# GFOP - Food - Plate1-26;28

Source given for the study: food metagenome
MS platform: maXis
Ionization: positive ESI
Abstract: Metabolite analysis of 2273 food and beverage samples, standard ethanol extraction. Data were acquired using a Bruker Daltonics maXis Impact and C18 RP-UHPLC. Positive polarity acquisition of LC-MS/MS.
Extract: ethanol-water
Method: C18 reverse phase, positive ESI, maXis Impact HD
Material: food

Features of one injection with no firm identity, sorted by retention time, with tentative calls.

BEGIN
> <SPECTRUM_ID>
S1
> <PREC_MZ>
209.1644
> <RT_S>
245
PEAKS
84.081 → 72 C5H10N+ (loss of C7H11NO)
133.075 → 61
136.072 → 63
137.071 → 645 C7H9N2O+ (loss of C5H12)
137.107 → 63 C8H13N2+ (loss of C4H8O)
138.079 → 111 C7H10N2O+•
151.086 → 75 C8H11N2O+ (loss of C4H10)
152.094 → 100 C8H12N2O+•
153.101 → 272
165.106 → 64
193.077 → 85
207.067 → 203
207.187 → 113
209.164 → 1000 C12H21N2O+ precursor
END
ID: Ion C12H21N2O+, likely [M+H]+ of C12H20N2O; structure open. This scan alone may not settle the call.
Possible structures for C12H20N2O [M+H]+ (probability): 5-Isobutyl-2-isopropyl-3-methoxypyrazine, COc1nc(CC(C)C)cnc1C(C)C, p=9%; 5-sec-Butyl-2-isopropyl-3-methoxypyrazine, CCC(C)c1cnc(C(C)C)c(OC)n1, p=8%; something else, p=83%

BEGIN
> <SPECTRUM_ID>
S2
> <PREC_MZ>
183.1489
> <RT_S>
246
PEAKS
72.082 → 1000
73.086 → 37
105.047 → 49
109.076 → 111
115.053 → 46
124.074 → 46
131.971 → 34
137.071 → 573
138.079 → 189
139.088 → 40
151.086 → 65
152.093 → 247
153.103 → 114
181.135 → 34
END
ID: By mass alone: 109.076 C6H9N2+.

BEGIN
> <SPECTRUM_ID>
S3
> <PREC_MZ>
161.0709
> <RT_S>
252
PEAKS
65.040 → 50
79.054 → 50 C6H7+ (loss of C3H2N2O)
93.034 → 64 C6H5O+ (loss of C3H4N2)
94.029 → 118 C5H4NO+ (loss of C4H5N)
106.066 → 71
118.053 → 164 C7H6N2+•
120.044 → 50 C7H6NO+ (loss of C2H3N)
131.059 → 58
132.068 → 202 C8H8N2+•
133.075 → 271 C8H9N2+ (loss of CO)
134.060 → 93 C8H8NO+ (loss of HCN)
144.083 → 45
147.061 → 50
161.070 → 1000 C9H9N2O+ precursor
END
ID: Ion C9H9N2O+, likely [M+H]+ of C9H8N2O; structure open.

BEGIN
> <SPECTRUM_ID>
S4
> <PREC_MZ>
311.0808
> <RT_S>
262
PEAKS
92.050 → 179 C6H6N+ from *c1ccc(N)cc1
108.045 → 385 C6H6NO+
127.050 → 43 C5H7N2O2+ (loss of C7H8N2O2S)
141.053 → 42
154.061 → 123 C6H8N3O2+ from *Nc1cc(OC)nc(OC)n1
155.069 → 84
156.011 → 408 C6H6NO2S+ from *S(=O)(=O)c1ccc(N)cc1
156.077 → 1000 C6H10N3O2+ from *Nc1cc(OC)nc(OC)n1
157.079 → 67
173.058 → 81
218.023 → 92 C6H8N3O4S+ from *S(=O)(=O)Nc1cc(OC)nc(OC)n1
230.079 → 46
245.103 → 136 C12H13N4O2+ (loss of H2O2S)
311.081 → 190 C12H15N4O4S+ precursor
END
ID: [M+H]+ of C12H14N4O4S, probably Sulfadimethoxine, COc1cc(NS(=O)(=O)c2ccc(N)cc2)nc(OC)n1.
Possible structures for C12H14N4O4S [M+H]+ (probability): Sulfadimethoxine, COc1cc(NS(=O)(=O)c2ccc(N)cc2)nc(OC)n1, p=79%; sulphamoprine, COc1cc(OC)nc(NS(=O)(=O)c2ccc(N)cc2)n1, p=9%; Sulfadoxine, COc1ncnc(NS(=O)(=O)c2ccc(N)cc2)c1OC, p=5%; something else, p=7%

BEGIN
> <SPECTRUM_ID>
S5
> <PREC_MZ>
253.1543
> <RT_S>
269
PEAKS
105.070 → 103 C8H9+ (loss of C5H12N2O3)
115.054 → 132 C9H7+ (loss of C4H14N2O3)
139.086 → 1000 C7H11N2O+ (loss of C6H10O2)
140.091 → 144
164.071 → 114 C9H10NO2+ (loss of C4H11NO)
165.068 → 144
167.071 → 179 C9H11O3+ (loss of C4H10N2)
180.082 → 189
182.096 → 557 C13H12N+ (loss of H9NO3)
210.093 → 130
228.101 → 114
251.123 → 110
251.152 → 126
253.156 → 355
END
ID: Ion formula probably C13H21N2O3+.

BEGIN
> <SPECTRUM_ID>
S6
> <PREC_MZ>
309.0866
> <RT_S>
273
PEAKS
180.080 → 34
205.077 → 50 C14H9N2+ (loss of C3H4O4)
206.084 → 159 C14H10N2+•
207.090 → 78
217.075 → 26
232.062 → 26
234.078 → 39
235.085 → 70
263.081 → 1000 C16H11N2O2+ (loss of CH2O2)
264.084 → 169
281.092 → 122 C16H13N2O3+ (loss of CO)
282.095 → 21
309.087 → 59 C17H13N2O4+ precursor
END
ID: [M+H]+ of C17H12N2O4, probably Flazin, O=C(O)c1cc2c([nH]c3ccccc32)c(-c2ccc(CO)o2)n1.
Possible structures for C17H12N2O4 [M+H]+ (probability): Flazin, O=C(O)c1cc2c([nH]c3ccccc32)c(-c2ccc(CO)o2)n1, p=81%; something else, p=19%

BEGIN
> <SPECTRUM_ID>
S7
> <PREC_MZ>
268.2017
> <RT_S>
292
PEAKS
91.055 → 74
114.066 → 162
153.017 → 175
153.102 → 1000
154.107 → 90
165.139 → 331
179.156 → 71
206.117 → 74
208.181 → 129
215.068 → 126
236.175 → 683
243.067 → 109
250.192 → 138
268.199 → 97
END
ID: Precursor loses H2O to 250.192, CH4O to 236.175, C2H4O2 to 208.181. Formula candidates: C14H26N3O2+ (score 0.85, explains 54%). Top candidate: [M+H]+ of C14H25N3O2. Assuming C14H26N3O2+: peaks explained: 250.192 C14H24N3O+, 236.175 C13H22N3O+, 208.181 C12H22N3+, 165.139 C10H17N2+, 153.102 C8H13N2O+, 114.066 C4H8N3O+, 91.055 C7H7+.

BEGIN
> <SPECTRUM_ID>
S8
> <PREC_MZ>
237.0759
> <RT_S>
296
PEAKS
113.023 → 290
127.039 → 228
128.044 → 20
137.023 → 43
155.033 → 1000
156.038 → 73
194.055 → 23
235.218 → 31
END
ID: Formula candidates: C12H13O5+ (score 0.95, explains 53%). Top candidate: [M+H]+ of C12H12O5. Assuming C12H13O5+: peaks explained: 155.033 C7H7O4+, 137.023 C7H5O3+, 127.039 C6H7O3+, 113.023 C5H5O3+.

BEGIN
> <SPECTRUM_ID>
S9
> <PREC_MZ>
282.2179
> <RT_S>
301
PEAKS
105.069 → 60
114.067 → 629
120.082 → 65 C8H10N+ (loss of C7H18N2O2)
126.066 → 54 C5H8N3O+ (loss of C10H20O)
147.083 → 58
197.080 → 62
210.096 → 55
226.087 → 58
237.202 → 57
238.122 → 63
238.191 → 332 C13H24N3O+ (loss of C2H4O)
280.149 → 101
280.184 → 57
282.217 → 1000 C15H28N3O2+ precursor
END
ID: Ion formula probably C15H28N3O2+.

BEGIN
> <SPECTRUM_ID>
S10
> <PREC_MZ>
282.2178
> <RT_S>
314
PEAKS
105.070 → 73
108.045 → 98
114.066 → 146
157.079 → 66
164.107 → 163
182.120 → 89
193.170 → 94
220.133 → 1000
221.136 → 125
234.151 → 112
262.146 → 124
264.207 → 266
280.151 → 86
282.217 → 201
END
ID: Ion formula probably C15H28N3O2+. This scan alone may not settle the call. Much of the strong signal is not assigned to this ion.

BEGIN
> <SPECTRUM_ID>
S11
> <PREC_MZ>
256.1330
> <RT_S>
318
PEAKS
105.070 → 57 C8H9+ (loss of C8H9NO2)
115.057 → 108
140.070 → 55 C7H10NO2+ (loss of C9H8)
146.058 → 81
165.070 → 203 C13H9+ (loss of C3H9NO2)
167.072 → 191 C12H9N+•
180.081 → 283 C13H10N+ (loss of C3H8O2)
182.097 → 1000 C13H12N+ (loss of C3H6O2)
183.103 → 84
184.076 → 67 C12H10NO+ (loss of C4H8O)
202.083 → 72
213.078 → 83
230.078 → 84
256.135 → 73 C16H18NO2+ precursor
END
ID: Ion C16H18NO2+, likely [M+H]+ of C16H17NO2; structure open.

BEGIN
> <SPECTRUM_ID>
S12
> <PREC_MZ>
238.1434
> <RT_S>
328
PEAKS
94.070 → 49
109.066 → 129 C7H9O+ (loss of C6H11NO2)
134.062 → 54
135.106 → 56
136.113 → 191 C9H14N+ (loss of C4H6O3)
137.095 → 112
140.071 → 92 C7H10NO2+ (loss of C6H10O)
148.074 → 134
150.092 → 48 C9H12NO+ (loss of C4H8O2)
162.089 → 79
178.123 → 1000 C11H16NO+ (loss of C2H4O2)
179.123 → 119
236.202 → 108
238.142 → 145 C13H20NO3+ precursor
END
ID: Ion C13H20NO3+, likely [M+H]+ of C13H19NO3; structure open. This scan alone may not settle the call.

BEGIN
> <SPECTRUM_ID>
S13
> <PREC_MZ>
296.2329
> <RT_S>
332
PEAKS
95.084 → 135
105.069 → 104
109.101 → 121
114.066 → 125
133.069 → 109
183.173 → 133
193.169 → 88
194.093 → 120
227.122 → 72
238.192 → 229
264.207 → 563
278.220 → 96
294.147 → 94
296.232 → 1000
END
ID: Precursor loses CH4O to 264.207. Formula candidates: C16H30N3O2+ (score 0.55, explains 34%). Top candidate: [M+H]+ of C16H29N3O2. Assuming C16H30N3O2+: fragment formulas: 264.207 C15H26N3O+, 238.192 C13H24N3O+, 193.169 C12H21N2+, 114.066 C4H8N3O+, 109.101 C8H13+, 105.069 C8H9+.

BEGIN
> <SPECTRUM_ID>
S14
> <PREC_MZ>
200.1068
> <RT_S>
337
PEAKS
106.067 → 123
107.073 → 204 C7H9N+•
108.044 → 217 C6H6NO+ (loss of C7H8)
108.071 → 63
109.052 → 1000 C6H7NO+•
110.058 → 39
129.067 → 48
143.076 → 45
154.066 → 78
156.079 → 59
167.072 → 73
185.082 → 39
198.095 → 44
200.105 → 178 C13H14NO+ precursor
END
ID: Ion C13H14NO+, likely [M+H]+ of C13H13NO; structure open. This scan alone may not settle the call.

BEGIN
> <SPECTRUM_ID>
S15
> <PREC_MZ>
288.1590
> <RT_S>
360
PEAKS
112.077 → 29
115.054 → 133 C9H7+ (loss of C8H15NO3)
135.043 → 329 C8H7O2+ (loss of C9H15NO)
136.049 → 25
143.048 → 227
144.051 → 27
151.100 → 22
159.045 → 56 C10H7O2+ (loss of C7H15NO)
171.043 → 208 C11H7O2+ (loss of C6H15NO)
172.047 → 39
173.060 → 77 C11H9O2+ (loss of C6H13NO)
201.054 → 1000 C12H9O3+ (loss of C5H13N)
202.058 → 142
286.142 → 155
END
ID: Ion formula C17H22NO3+; adduct and structure open. Class: Benzodioxoles. This scan alone may not settle the call.
